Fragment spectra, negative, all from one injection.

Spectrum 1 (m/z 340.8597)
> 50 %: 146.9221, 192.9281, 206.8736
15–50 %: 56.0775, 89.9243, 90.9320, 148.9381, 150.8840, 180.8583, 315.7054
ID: Likely inorganic or metal-containing ion. Estimated probability 0.80. Observed at 3.9 min. CE 21.5.

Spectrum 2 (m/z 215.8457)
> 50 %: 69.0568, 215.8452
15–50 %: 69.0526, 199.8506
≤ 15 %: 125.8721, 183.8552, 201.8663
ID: Likely inorganic or metal-containing ion. This scan alone may not settle the call. Estimated probability 0.78. Observed at 3.9 min. CE 21.5.

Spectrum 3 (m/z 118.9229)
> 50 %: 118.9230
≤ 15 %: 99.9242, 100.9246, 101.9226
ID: Likely inorganic or metal-containing ion. Estimated probability 0.80. Observed at 3.9 min. CE 21.5.

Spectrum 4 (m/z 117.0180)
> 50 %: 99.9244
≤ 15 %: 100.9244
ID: Likely inorganic or metal-containing ion. This scan alone may not settle the call. Estimated probability 0.78. The spectrum may be mixed. Observed at 3.9 min. CE 21.5.

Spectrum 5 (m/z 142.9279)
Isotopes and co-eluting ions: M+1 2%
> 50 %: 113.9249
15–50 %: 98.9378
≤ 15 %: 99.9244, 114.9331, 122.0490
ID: Likely inorganic or metal-containing ion. Estimated probability 0.80. Observed at 3.9 min. CE 21.5.

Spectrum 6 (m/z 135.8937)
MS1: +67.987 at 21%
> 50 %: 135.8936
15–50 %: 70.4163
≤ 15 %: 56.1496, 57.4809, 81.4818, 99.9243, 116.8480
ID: Likely inorganic or metal-containing ion. This scan alone may not settle the call. Estimated probability 0.78. Observed at 3.9 min. CE 21.5.

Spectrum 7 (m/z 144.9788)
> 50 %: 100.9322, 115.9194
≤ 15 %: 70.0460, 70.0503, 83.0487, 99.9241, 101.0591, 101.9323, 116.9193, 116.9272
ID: Likely inorganic or metal-containing ion. Estimated probability 0.80. The spectrum may be mixed. Observed at 3.9 min. CE 21.5.

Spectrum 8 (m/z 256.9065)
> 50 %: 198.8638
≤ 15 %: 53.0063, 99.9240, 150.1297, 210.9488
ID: Likely inorganic or metal-containing ion. This scan alone may not settle the call. Estimated probability 0.78. Observed at 4.0 min. CE 21.5.

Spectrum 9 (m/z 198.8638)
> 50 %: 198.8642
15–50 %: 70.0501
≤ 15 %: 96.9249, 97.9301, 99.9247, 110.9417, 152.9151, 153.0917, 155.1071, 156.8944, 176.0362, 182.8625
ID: Likely inorganic or metal-containing ion. Estimated probability 0.80. The spectrum may be mixed. Observed at 4.0 min. CE 21.5.

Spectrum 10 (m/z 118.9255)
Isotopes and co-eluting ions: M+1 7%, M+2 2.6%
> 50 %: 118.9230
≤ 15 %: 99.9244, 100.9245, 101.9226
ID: Likely inorganic or metal-containing ion. Estimated probability 0.80. Observed at 4.0 min. CE 21.5.

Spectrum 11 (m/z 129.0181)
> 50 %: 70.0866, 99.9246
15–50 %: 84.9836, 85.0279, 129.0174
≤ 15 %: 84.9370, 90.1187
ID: Likely inorganic or metal-containing ion. This scan alone may not settle the call. Estimated probability 0.78. The spectrum may be mixed. Observed at 4.0 min. CE 21.5.

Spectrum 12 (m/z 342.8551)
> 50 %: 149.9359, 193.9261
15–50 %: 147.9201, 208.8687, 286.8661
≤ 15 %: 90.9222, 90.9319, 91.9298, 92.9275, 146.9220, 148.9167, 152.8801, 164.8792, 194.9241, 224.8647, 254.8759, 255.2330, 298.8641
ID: Likely inorganic or metal-containing ion. Estimated probability 0.80. Observed at 4.0 min. CE 21.5.

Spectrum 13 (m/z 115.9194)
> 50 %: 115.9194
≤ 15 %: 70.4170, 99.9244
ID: Likely inorganic or metal-containing ion. This scan alone may not settle the call. Estimated probability 0.78. Observed at 4.0 min. CE 21.5.

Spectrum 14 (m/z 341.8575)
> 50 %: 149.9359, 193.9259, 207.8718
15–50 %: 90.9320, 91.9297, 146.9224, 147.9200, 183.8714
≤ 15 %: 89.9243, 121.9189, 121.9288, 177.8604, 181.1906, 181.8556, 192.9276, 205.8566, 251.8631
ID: Likely inorganic or metal-containing ion. Estimated probability 0.80. Observed at 4.0 min. CE 21.5.

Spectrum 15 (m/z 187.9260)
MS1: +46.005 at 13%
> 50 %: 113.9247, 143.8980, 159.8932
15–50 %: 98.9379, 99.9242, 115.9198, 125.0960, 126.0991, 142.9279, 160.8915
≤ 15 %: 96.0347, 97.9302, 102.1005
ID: Likely inorganic or metal-containing ion. Estimated probability 0.80. Observed at 4.1 min. CE 21.5.

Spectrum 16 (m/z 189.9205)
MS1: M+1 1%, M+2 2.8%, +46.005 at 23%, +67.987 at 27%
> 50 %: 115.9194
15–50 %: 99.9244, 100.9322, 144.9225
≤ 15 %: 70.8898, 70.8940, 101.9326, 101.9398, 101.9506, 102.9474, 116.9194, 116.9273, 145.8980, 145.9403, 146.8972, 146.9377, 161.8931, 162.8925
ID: Likely inorganic or metal-containing ion. Estimated probability 0.80. Observed at 4.1 min. CE 21.5.

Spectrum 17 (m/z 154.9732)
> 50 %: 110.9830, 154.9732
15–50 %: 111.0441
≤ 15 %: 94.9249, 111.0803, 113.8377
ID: Likely inorganic or metal-containing ion. Estimated probability 0.80. Observed at 4.1 min. CE 21.5.

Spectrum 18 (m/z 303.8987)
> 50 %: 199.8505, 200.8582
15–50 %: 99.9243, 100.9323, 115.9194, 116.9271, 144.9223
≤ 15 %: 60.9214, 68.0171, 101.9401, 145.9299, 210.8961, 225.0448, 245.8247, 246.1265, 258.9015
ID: Likely inorganic or metal-containing ion. Estimated probability 0.80. Observed at 4.1 min. CE 21.5.

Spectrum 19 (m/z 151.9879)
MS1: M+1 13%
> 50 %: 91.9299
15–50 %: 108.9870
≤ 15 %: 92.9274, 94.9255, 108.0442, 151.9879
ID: Likely inorganic or metal-containing ion. Estimated probability 0.80. Observed at 4.1 min. CE 21.5.

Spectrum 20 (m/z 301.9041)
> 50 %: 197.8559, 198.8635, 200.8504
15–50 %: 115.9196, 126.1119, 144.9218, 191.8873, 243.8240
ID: Likely inorganic or metal-containing ion. Estimated probability 0.80. Observed at 4.1 min. CE 21.5.

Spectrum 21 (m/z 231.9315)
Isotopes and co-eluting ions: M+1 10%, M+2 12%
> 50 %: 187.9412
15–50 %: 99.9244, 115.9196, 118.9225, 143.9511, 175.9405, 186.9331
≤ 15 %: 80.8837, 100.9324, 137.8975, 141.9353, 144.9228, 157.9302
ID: Likely inorganic or metal-containing ion. Estimated probability 0.80. Observed at 4.1 min. CE 21.5.

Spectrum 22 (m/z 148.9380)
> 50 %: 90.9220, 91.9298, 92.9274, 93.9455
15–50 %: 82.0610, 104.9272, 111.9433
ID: Likely inorganic or metal-containing ion. Estimated probability 0.80. The spectrum may be mixed. Observed at 4.1 min. CE 21.5.

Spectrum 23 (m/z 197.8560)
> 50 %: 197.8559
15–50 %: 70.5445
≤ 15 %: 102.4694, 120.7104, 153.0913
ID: Likely inorganic or metal-containing ion. This scan alone may not settle the call. Estimated probability 0.78. Observed at 4.1 min. CE 21.5.

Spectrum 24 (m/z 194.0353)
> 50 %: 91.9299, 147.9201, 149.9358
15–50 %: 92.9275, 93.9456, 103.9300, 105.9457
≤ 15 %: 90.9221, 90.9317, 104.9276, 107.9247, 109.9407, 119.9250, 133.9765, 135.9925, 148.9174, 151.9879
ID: Likely inorganic or metal-containing ion. Estimated probability 0.80. The spectrum may be mixed. Observed at 4.1 min. CE 21.5.

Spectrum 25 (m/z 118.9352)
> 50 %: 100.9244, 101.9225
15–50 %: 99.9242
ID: Likely inorganic or metal-containing ion. This scan alone may not settle the call. Estimated probability 0.78. The spectrum may be mixed. Observed at 4.1 min. CE 21.5.

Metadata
Organism or sample type: Solanum lycopersicum
Instrument: Thermo Q Exactive Plus Orbitrap
Extract: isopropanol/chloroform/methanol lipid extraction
Strain: Moneymaker
Method: C30 reversed phase, negative mode
Treatment: control (no waterlogging)
Material: roots
Sample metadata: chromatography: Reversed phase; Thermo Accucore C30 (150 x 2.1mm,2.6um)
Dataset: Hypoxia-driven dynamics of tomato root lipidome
